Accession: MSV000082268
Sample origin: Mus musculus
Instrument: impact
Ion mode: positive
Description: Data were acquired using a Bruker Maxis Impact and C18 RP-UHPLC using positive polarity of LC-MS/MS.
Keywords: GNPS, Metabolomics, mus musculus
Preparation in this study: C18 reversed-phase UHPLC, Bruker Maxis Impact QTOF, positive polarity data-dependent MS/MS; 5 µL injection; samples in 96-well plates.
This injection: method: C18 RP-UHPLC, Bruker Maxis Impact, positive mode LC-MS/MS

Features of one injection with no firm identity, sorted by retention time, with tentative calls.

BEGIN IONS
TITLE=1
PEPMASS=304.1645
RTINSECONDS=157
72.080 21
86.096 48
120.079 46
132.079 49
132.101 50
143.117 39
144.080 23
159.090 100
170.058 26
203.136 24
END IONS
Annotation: Tentatively tryptophylvaline, CC(C)C(NC(=O)C(N)Cc1c[nH]c2ccccc12)C(=O)O or a related isomer (C16H21N3O3, [M+H]+). Class: Carboxylic acids and derivatives.
Peak assignments: 170.058 C11H8NO+ | 159.090 C10H11N2+ | 144.080 C10H10N+ | 143.117 C7H15N2O+ | 132.101 C6H14NO2+ | 132.079 C9H10N+ | 86.096 C5H12N+ | 72.080 C4H10N+
Ranked candidates for C16H21N3O3 [M+H]+: tryptophylvaline, CC(C)C(NC(=O)C(N)Cc1c[nH]c2ccccc12)C(=O)O, p=69% | none of these, p=31%

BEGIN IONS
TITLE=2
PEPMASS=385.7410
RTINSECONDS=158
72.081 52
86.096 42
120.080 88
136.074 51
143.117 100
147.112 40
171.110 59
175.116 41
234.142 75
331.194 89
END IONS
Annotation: Small ions: 86.096 C5H12N+, 72.081 C4H10N+.

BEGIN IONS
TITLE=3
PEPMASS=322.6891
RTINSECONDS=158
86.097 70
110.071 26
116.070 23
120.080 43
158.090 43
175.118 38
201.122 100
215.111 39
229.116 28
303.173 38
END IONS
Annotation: Small ions: 116.070 C5H10NO2+, 86.097 C5H12N+.

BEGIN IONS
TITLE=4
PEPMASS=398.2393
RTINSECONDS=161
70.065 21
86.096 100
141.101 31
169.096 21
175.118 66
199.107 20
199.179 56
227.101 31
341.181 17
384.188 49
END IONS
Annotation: Small ions: 86.096 C5H12N+, 70.065 C4H8N+.

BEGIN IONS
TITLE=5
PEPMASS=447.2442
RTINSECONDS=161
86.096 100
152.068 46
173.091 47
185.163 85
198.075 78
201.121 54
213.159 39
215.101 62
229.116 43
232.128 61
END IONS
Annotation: Likely formula C19H34N4O8 ([M+H]+, ion C19H35N4O8+). A better scan would help confirm this.
Peak assignments: 232.128 C9H18N3O4+ | 229.116 C10H17N2O4+ | 215.101 C9H15N2O4+ | 213.159 C11H21N2O2+ | 201.121 C9H17N2O3+ | 198.075 C9H12NO4+ | 185.163 C10H21N2O+ | 173.091 C7H13N2O3+ | 86.096 C5H12N+

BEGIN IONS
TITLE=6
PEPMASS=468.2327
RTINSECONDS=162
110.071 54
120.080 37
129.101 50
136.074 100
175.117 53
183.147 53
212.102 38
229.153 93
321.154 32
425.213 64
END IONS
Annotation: Formula candidates: C22H34N3O8+ (90% of fragment height).

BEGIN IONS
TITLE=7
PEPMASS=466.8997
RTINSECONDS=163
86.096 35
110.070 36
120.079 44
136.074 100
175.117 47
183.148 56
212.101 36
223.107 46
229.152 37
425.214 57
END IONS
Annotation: Small ions: 86.096 C5H12N+.

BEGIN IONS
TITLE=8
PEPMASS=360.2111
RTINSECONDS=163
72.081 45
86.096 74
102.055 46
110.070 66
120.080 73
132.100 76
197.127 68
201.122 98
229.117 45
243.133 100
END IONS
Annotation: Tentatively Glu-Leu-Val, CC(C)CC(NC(=O)C(N)CCC(=O)O)C(=O)NC(C(=O)O)C(C)C or a related isomer (C16H29N3O6, [M+H]+).
Peak assignments: 243.133 C11H19N2O4+ | 229.117 C10H17N2O4+ | 201.122 C9H17N2O3+ | 197.127 C10H17N2O2+ | 132.100 C6H14NO2+ | 110.070 C5H8N3+ | 102.055 C4H8NO2+ | 86.096 C5H12N+ | 72.081 C4H10N+
Ranked candidates for C16H29N3O6 [M+H]+: Val-Glu-Leu, CC(C)CC(NC(=O)C(CCC(=O)O)NC(=O)C(N)C(C)C)C(=O)O, p=11% | Glu-Leu-Val, CC(C)CC(NC(=O)C(N)CCC(=O)O)C(=O)NC(C(=O)O)C(C)C, p=6% | Val-Glu-Ile, CCC(C)C(NC(=O)C(CCC(=O)O)NC(=O)C(N)C(C)C)C(=O)O, p=6% | Glu-Val-Leu, CC(C)CC(NC(=O)C(NC(=O)C(N)CCC(=O)O)C(C)C)C(=O)O, p=4% | Glu-Ile-Val, CCC(C)C(NC(=O)C(N)CCC(=O)O)C(=O)NC(C(=O)O)C(C)C, p=3% | none of these, p=70%
